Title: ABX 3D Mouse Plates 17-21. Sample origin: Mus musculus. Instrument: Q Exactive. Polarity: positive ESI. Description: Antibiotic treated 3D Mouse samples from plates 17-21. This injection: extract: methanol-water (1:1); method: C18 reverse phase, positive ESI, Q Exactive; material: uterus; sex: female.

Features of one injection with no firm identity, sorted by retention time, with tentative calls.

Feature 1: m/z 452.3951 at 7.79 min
57.0704	2
87.0442	2
89.0598	100
107.0704	2
133.0860	73
151.0968	3
151.1674	1
170.9672	1
177.1118	11
195.1220	5	C8H19O5+
239.1492	63	C10H23O6+
240.1532	3
325.2206	1
416.8583	1
Interpretation: [M+NH4]+ of C24H50O6; probably CCCCCCCCCCCCCCOCCOCCOCCOCCOCCO or a near isomer. Likely class: Organooxygen compounds.
Structure candidates for C24H50O6 [M+NH4]+, most likely first: CCCCCCCCCCCCCCOCCOCCOCCOCCOCCO, p=0.75 | something else, p=0.25

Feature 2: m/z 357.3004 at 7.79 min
55.0548	28	C4H7+
57.0340	19	C3H5O+
57.0705	48	C4H9+
67.0546	48	C5H7+
69.0702	68	C5H9+
71.0858	29	C5H11+
79.0544	21	C6H7+
81.0701	68	C6H9+
83.0858	59	C6H11+
93.0702	41	C7H9+
95.0856	73	C7H11+
97.0648	26	C6H9O+
97.1013	37	C7H13+
107.0857	47	C8H11+
109.1013	38	C8H13+
121.1012	100	C9H13+
135.1169	73	C10H15+
149.1329	33	C11H17+
163.1482	19	C12H19+
247.2424	57	C18H31+
265.2521	61	C18H33O+ (C3H8O3 lost)
339.2892	38	C21H39O3+ (H2O lost)
Interpretation: Tentatively the lipid MG 18:1 (C21H40O4, [M+H]+).

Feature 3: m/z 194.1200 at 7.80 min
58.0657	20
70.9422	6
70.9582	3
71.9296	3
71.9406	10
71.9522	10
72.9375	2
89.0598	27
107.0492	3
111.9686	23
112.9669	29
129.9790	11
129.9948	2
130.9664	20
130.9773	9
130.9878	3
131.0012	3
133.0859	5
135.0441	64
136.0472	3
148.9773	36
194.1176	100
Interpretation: C11H16NO2+; most likely C11H15NO2 as [M+H]+. No structure assigned.

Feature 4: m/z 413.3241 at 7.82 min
57.0341	3	C3H5O+
57.0704	12	C4H9+
67.0548	2	C5H7+
69.0704	2	C5H9+
71.0861	8	C5H11+
72.9594	1
81.0704	4	C6H9+
83.0860	3	C6H11+
85.1016	7	C6H13+
94.9846	2
95.0858	7	C7H11+
101.0236	12	C4H5O3+
109.1015	3	C8H13+
145.0630	2
175.0611	7
292.1159	2
313.2726	15
413.3260	100	C22H46NaO5+ precursor
Interpretation: The ion is C22H46NaO5+. Likely class: Organooxygen compounds. Another ion of the same compound would help confirm this.

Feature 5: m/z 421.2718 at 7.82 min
57.0705	10	C4H9+
71.0859	12	C5H11+
74.1021	4
81.0702	6	C6H9+
83.0859	7	C6H11+
84.0182	5
85.1014	7	C6H13+
95.0858	7	C7H11+
97.1013	7	C7H13+
98.9843	44	H4O4P+
99.0983	5
109.1014	8	C8H13+
149.1501	5
155.0104	100	C3H8O5P+
183.0423	56	C5H12O5P+
273.8656	6
322.8056	5
Interpretation: Ion formula probably C21H42O6P+.

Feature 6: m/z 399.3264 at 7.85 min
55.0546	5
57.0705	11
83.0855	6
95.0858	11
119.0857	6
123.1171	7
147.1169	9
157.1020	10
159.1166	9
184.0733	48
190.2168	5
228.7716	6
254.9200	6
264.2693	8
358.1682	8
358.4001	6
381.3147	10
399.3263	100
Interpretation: Fragments with one fitting formula: 159.1166 C12H15+, 147.1169 C11H15+, 123.1171 C9H15+, 119.0857 C9H11+, 95.0858 C7H11+, 83.0855 C6H11+, 57.0705 C4H9+, 55.0546 C4H7+.

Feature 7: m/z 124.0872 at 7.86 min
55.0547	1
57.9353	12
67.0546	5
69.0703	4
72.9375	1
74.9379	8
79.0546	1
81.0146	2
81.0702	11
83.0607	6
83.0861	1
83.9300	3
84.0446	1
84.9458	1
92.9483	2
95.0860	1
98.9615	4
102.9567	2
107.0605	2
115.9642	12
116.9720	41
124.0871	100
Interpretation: Likely inorganic or metal-containing ion.

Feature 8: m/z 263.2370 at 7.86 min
57.0704	12	C4H9+
67.0546	29	C5H7+
69.0702	13	C5H9+
81.0701	56	C6H9+
93.0699	14	C7H9+
95.0856	61	C7H11+
107.0857	15	C8H11+
109.1013	44	C8H13+
119.0857	13	C9H11+
121.1012	19	C9H13+
123.1169	24	C9H15+
133.1013	21	C10H13+
135.1168	15	C10H15+
137.1326	11	C10H17+
147.1169	18	C11H15+
149.1325	16	C11H17+
161.1326	18	C12H17+
163.1483	12	C12H19+
175.1484	13	C13H19+ (C5H12O lost)
189.1639	10	C14H21+ (C4H10O lost)
245.2265	53	C18H29+ (H2O lost)
263.2370	100	C18H31O+ precursor
Interpretation: The ion is C18H31O+. Likely class: Fatty Acyls.

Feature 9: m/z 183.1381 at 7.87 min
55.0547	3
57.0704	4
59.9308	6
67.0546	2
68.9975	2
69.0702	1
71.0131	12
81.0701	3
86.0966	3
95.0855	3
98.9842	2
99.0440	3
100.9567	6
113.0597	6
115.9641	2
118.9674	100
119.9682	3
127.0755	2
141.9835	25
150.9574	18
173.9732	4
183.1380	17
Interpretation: Ion formula probably C11H19O2+. Some main peaks are unassigned, so the spectrum may be mixed.

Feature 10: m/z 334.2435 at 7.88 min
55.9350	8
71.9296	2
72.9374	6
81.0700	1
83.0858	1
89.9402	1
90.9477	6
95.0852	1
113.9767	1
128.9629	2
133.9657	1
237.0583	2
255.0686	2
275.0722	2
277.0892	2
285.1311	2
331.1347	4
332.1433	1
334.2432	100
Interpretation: Fragments with one fitting formula: 95.0852 C7H11+, 83.0858 C6H11+, 81.0700 C6H9+.

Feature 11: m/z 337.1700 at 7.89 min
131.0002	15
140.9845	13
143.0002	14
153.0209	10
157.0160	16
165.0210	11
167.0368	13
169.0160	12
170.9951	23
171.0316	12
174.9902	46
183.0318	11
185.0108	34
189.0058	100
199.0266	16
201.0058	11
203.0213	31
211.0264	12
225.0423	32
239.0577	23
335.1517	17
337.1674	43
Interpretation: Reads as nickel adduct ion (NiC15H35O2S+).

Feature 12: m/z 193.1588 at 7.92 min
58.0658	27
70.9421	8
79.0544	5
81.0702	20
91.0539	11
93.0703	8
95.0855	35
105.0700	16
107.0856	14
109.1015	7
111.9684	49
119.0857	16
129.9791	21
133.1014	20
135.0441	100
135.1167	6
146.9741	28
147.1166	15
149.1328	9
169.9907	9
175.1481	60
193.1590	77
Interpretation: C13H21O+; most likely C13H20O as [M+H]+. No structure assigned.

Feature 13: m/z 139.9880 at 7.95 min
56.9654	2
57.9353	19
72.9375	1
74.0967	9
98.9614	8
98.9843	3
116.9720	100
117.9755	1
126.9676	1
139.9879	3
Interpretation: Likely inorganic or metal-containing ion. This scan alone may not settle the call.

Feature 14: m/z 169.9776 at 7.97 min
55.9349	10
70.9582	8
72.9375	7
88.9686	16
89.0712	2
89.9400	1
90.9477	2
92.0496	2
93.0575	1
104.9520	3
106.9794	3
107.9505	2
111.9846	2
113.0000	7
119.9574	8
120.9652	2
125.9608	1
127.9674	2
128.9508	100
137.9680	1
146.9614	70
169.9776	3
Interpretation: Likely inorganic or metal-containing ion.

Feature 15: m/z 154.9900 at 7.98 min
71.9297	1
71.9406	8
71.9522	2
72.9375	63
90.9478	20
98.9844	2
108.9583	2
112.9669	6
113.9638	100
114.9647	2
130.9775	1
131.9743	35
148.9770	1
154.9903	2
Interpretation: Likely inorganic or metal-containing ion.

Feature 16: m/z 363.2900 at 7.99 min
57.0704	3
59.9998	2
67.0547	3
69.0704	5	C5H9+
71.0858	5	C5H11+
81.0701	5	C6H9+
83.0860	4	C6H11+
95.0858	6	C7H11+
109.0649	3
109.1018	3
111.0810	3
119.0856	3
123.0806	23	C8H11O+
137.0969	4
147.1174	3
179.1432	94	C12H19O+
193.1587	2
307.2276	11	C19H31O3+ (C4H8 lost)
309.2656	3
331.2653	6
345.2804	3
363.2892	100	C23H39O3+ precursor
Interpretation: The ion is C23H39O3+. This scan alone may not settle the call.

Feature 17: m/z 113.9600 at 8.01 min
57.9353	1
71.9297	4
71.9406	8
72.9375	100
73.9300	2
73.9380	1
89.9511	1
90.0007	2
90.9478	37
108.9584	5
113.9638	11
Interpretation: Likely inorganic or metal-containing ion.

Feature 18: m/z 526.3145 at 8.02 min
57.0341	2
57.0704	15	C4H9+
60.0449	8	C2H6NO+
67.0547	4
71.0859	13	C5H11+
81.0702	5	C6H9+
83.0857	4
85.1014	8	C6H13+
88.0395	53	C3H6NO2+
95.0857	6	C7H11+
97.1014	4	C7H13+
98.9842	10	H4O4P+
106.0500	36	C3H8NO3+
109.1013	5	C8H13+
123.1169	2
155.0104	30	C3H8O5P+
173.0211	5	C3H10O6P+
267.2682	2
341.3055	100	C21H41O3+
342.3087	8
354.3013	7	C21H40NO3+
421.2728	12	C21H42O6P+
Interpretation: Tentatively the lipid LPS 18:0 (C24H48NO9P, [M+H]+).

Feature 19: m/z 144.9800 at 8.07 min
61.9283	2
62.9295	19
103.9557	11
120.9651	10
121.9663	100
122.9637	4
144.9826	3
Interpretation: Likely inorganic or metal-containing ion.

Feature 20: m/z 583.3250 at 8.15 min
57.0339	3
57.0705	18	C4H9+
67.0546	4
71.0860	23	C5H11+
81.0699	14	C6H9+
83.0855	6	C6H11+
85.1012	7	C6H13+
95.0856	19	C7H11+
97.1015	5	C7H13+
98.9842	33	H4O4P+
109.1014	6	C8H13+
123.1175	3
155.0105	100	C3H8O5P+
161.8572	3
171.7953	3
208.8188	4
249.2593	4
308.7634	3
341.3061	56	C21H41O3+
397.3676	3
429.3194	4
Interpretation: Probably LPI 18:0, C27H53O12P, as [M+H-H2O]+.

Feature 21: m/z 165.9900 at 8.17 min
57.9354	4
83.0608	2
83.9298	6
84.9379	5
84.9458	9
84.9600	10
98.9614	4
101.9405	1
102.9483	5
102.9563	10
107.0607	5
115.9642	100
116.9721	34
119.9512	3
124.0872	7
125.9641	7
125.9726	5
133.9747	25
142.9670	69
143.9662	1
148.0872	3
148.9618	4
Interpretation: Likely inorganic or metal-containing ion.

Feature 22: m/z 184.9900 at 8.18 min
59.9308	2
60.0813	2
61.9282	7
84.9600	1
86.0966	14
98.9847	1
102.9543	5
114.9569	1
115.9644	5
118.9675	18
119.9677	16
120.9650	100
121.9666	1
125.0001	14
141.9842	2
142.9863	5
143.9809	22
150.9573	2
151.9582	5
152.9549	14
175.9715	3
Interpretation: Likely inorganic or metal-containing ion.
